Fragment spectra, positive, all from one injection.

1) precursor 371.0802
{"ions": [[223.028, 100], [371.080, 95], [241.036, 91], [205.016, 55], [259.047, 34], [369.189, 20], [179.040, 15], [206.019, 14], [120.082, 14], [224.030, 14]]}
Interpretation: Candidate ion formulas, none certain: C11H16N4NaO9+ (score 0.18, explains 68%). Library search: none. Retention time: 2.7 min.

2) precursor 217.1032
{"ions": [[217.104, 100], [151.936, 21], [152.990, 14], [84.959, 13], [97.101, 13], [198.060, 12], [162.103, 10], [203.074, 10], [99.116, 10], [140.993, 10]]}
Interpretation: No formula scored well. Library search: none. Retention time: 4.8 min.

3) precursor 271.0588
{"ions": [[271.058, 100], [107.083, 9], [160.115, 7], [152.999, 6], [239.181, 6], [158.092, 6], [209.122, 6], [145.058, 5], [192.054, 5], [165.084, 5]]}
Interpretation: Tentative composition C15H11O5+. A better scan would help confirm this. Retention time: 4.6 min.

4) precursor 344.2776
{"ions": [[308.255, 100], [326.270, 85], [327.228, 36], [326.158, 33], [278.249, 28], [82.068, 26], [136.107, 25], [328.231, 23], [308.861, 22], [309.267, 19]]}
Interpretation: Tentative composition C19H38NO4+. Some main peaks are unassigned, so the spectrum may be mixed. Retention time: 4.1 min.

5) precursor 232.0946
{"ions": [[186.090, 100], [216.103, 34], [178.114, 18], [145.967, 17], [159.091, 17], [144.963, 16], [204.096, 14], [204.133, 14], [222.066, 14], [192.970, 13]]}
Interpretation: Tentative composition C13H14NO3+. A better scan would help confirm this. Retention time: 2.9 min.

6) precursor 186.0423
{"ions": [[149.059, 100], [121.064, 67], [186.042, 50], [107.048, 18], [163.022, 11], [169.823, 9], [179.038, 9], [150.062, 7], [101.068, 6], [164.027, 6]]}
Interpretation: Candidate ion formulas, none certain: C7H9ClN3O+ (score 0.15, explains 38%). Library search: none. Retention time: 2.7 min.

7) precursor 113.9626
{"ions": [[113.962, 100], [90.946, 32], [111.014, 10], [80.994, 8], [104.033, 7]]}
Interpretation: Likely inorganic or metal-containing ion. A better scan would help confirm this. Estimated probability 0.74. Retention time: 3.5 min.

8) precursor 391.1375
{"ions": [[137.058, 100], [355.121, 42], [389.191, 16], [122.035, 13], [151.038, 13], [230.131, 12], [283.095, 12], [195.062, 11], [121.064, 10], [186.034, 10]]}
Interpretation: Tentative composition C20H23O8+. Estimated probability 0.65. Retention time: 3.6 min.
Assigned peaks: m/z 355.121 C20H19O6+ loss of 2 H2O; m/z 283.095 C17H15O4+ loss of C3H8O4; m/z 151.038 C8H7O3+; m/z 137.058 C8H9O2+; m/z 121.064 C8H9O+
Candidates for C20H22O8 [M+H]+, with the chance of each: COc1cc(C2Oc3c(OC)cc(C(=O)C(O)CO)cc3C2CO)ccc1O, p=0.14; COc1cc(CC2(O)COC(=O)C2(O)Cc2ccc(O)c(OC)c2)ccc1O, p=0.04; something else, p=0.82

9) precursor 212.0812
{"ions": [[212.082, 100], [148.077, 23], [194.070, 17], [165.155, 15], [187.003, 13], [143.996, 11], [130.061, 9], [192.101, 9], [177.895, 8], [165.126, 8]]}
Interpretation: Mass differences fit H2O to 194.070. No formula scored well. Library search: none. Retention time: 3.6 min.

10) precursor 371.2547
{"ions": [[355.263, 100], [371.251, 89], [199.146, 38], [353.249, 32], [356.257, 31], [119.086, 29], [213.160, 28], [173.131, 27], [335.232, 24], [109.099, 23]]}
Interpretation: Mass differences fit 2 H2O to 335.232. No formula scored well. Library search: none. Retention time: 4.7 min.

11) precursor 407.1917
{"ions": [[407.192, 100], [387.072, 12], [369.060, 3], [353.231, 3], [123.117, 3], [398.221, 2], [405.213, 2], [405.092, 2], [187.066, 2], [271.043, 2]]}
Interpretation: Composition C22H28N2NaO4+; not identified further. Another ion of the same compound would help confirm this. Retention time: 3.4 min.

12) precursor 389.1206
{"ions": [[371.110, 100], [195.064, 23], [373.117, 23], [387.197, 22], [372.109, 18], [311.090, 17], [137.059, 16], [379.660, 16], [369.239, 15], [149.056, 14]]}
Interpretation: Tentative composition C20H21O8+. A better scan would help confirm this. Retention time: 4.0 min.

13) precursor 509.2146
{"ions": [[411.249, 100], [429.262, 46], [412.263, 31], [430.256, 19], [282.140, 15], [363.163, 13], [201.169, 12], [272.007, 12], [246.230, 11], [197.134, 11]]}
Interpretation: Likely formula C24H38O8S ([M+Na]+, ion C24H38NaO8S+). A better scan would help confirm this. Estimated probability 0.80. Retention time: 4.8 min.
Assigned peaks: m/z 429.262 C24H38NaO5+ loss of SO3; m/z 411.249 C24H36NaO4+ loss of H2O4S; m/z 201.169 C12H25S+
Candidates for C24H38O8S [M+Na]+, with the chance of each: CC(CCC(=O)O)C1CCC2C3C(O)CC4CC(OS(=O)(=O)O)CCC4(C)C3CC(=O)C12C (in silico), p=0.04; CC(CCC(=O)O)C1CCC2C3C(=O)CC4CC(OS(=O)(=O)O)CCC4(C)C3CC(O)C12C (in silico), p=0.03; CC(CCC(=O)O)C1CCC2C3C(OS(=O)(=O)O)CC4CC(=O)CCC4(C)C3CC(O)C12C, p=0.03; something else, p=0.90

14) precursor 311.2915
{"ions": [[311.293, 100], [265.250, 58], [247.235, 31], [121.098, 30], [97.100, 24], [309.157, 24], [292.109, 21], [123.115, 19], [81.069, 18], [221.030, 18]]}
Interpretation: Mass differences fit C2H6O to 265.250. Fragments with one fitting formula: 97.100 C7H13+. No formula scored well. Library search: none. Retention time: 3.0 min.

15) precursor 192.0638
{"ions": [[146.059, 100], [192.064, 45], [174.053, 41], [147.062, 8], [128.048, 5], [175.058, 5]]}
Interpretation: Likely (2-oxo-2,3-dihydro-1H-indol-3-yl)acetic acid, O=C(O)CC1C(O)=Nc2ccccc21 (C10H9NO3, [M+H]+). Class: Indoles and derivatives. Estimated probability 0.78. Retention time: 2.5 min.
Assigned peaks: m/z 192.064 precursor; m/z 174.053 C10H8NO2+ loss of H2O; m/z 146.059 C9H8NO+ loss of CH2O2; m/z 128.048 C9H6N+ loss of CH2O2 + H2O
Candidates for C10H9NO3 [M+H]+, with the chance of each: (2-oxo-2,3-dihydro-1H-indol-3-yl)acetic acid, O=C(O)CC1C(O)=Nc2ccccc21, p=0.78; 4-hydroxy-1,2-dihydroquinoline-2-carboxylic acid, O=C(O)C1C=C(O)c2ccccc2N1, p=0.03; something else, p=0.19

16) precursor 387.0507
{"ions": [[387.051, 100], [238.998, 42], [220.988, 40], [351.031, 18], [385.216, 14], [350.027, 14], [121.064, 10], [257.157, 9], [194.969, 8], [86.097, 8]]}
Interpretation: Mass differences fit 2 H2O to 351.031. Fragments with one fitting formula: 86.097 C5H12N+. No formula scored well. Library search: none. Retention time: 2.7 min.

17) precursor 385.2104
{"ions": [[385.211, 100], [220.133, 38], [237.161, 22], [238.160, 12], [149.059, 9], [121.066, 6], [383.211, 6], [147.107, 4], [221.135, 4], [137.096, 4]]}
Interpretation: Composition C22H29N2O4+; not identified further. A better scan would help confirm this. Estimated probability 0.90. Retention time: 3.6 min.
Assigned peaks: m/z 385.211 precursor; m/z 238.160 C17H20N+ loss of C5H9NO4; m/z 237.161 C13H21N2O2+ loss of C9H8O2; m/z 220.133 C13H18NO2+ loss of C9H11NO2; m/z 149.059 C9H9O2+; m/z 137.096 C9H13O+; m/z 121.066 C8H9O+

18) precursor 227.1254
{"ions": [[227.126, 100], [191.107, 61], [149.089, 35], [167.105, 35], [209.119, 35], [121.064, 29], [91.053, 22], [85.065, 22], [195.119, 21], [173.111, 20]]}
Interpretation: Composition C12H19O4+; not identified further. A better scan would help confirm this. Some main peaks are unassigned, so the spectrum may be mixed. Retention time: 2.6 min.

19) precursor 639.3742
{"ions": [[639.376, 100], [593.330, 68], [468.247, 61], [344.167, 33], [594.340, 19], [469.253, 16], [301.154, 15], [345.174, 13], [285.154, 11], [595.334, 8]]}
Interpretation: Likely formula C35H50N4O7 ([M+H]+, ion C35H51N4O7+). Class: Tetrapyrroles and derivatives. Estimated probability 0.89. Retention time: 4.3 min.
Assigned peaks: m/z 639.376 precursor; m/z 593.330 C33H45N4O6+ loss of C2H6O; m/z 468.247 C26H34N3O5+ loss of C9H17NO2; m/z 301.154 C17H21N2O3+; m/z 285.154 C12H21N4O4+

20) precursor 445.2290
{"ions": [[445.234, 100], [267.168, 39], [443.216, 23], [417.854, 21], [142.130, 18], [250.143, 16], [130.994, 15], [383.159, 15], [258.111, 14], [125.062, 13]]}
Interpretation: Tentative composition C24H33N2O6+. A better scan would help confirm this. Retention time: 3.5 min.

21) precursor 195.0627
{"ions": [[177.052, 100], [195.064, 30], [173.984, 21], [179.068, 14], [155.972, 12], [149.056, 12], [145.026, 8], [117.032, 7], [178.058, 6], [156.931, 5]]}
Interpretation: Mass differences fit H2O to 177.052, CH2O2 to 149.056. No formula scored well. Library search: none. Retention time: 2.9 min.

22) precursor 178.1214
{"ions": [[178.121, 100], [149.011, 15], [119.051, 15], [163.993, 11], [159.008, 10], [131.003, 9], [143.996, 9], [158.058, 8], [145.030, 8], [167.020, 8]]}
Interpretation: Tentative composition C11H16NO+. A better scan would help confirm this. Retention time: 2.9 min.

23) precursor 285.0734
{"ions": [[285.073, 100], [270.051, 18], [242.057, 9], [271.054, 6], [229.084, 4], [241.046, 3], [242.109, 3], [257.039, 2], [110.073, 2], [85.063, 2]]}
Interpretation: Tentative composition C16H13O5+. Estimated probability 0.68. Retention time: 3.9 min.
Assigned peaks: m/z 285.073 precursor; m/z 229.084 C14H13O3+ loss of C2O2

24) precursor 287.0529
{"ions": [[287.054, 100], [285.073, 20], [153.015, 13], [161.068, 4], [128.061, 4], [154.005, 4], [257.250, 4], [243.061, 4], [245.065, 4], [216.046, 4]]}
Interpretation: Tentative composition C15H11O6+. A better scan would help confirm this. Retention time: 3.9 min.

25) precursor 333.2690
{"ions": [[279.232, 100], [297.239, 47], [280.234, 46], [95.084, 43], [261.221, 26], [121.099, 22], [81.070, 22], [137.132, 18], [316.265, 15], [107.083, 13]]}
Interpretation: No formula scored well. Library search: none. Retention time: 4.8 min.

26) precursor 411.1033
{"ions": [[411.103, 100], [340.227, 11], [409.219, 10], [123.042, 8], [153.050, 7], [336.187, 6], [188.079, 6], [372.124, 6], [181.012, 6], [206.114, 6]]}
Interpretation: Tentative composition C20H20NaO8+. Another ion of the same compound would help confirm this. Retention time: 3.9 min.

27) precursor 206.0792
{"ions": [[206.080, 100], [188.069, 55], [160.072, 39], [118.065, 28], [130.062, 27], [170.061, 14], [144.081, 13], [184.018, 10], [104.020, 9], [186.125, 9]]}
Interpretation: Tentative composition C11H12NO3+. Retention time: 2.8 min.

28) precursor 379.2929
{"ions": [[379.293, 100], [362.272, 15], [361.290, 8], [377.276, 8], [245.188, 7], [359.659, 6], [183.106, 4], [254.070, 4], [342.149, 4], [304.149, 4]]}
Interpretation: Tentative composition C22H39N2O3+. A better scan would help confirm this. Retention time: 5.0 min.

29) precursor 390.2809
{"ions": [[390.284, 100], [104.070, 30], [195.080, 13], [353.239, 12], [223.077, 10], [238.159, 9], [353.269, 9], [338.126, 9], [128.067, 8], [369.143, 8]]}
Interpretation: Fragments with one fitting formula: 104.070 C4H10NO2+. No formula scored well. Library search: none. Retention time: 4.1 min.

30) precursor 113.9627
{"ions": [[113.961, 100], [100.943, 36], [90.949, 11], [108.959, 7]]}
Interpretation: Likely inorganic or metal-containing ion. A better scan would help confirm this. Estimated probability 0.65. Retention time: 4.5 min.

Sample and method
Organism: Mus musculus
Acquired on: maXis
Preparation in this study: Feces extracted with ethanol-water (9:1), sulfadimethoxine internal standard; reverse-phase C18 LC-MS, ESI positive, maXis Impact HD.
Sample: strain: C57Bl/6; health: NASH,lean, adenomas; treatment: normal chow diet; time: 11 months; antibiotics: none; method: reverse phase C18, ESI positive, maXis Impact HD; genotype: wild type; extract: ethanol-water (9:1); material: feces
Project: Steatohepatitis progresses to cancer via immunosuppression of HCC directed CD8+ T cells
